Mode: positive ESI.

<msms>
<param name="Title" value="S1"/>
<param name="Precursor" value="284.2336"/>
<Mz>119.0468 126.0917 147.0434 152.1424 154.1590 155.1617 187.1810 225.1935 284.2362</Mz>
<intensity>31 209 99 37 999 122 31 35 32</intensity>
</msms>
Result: Candidate ion formulas, none certain: C15H30N3O2+ (score 0.61, explains 68%). Top candidate: [M+H]+ of C15H29N3O2. Assuming C15H30N3O2+: fragments: 154.1590 C10H20N+, 147.0434 C9H7O2+, 126.0917 C7H12NO+. Elutes at 2.6 min.

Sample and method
Source given for the study: food metagenome
Instrument: maXis
Study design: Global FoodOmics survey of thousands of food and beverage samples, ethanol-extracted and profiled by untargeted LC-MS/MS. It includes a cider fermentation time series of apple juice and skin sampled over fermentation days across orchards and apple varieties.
Sample: material: food; method: C18 reverse phase, positive ESI, maXis Impact HD; extract: ethanol-water
Data set: GFOP - Food - Plate1-26;28
Tags: Food, Global FoodOmics, GFOP, Beverage
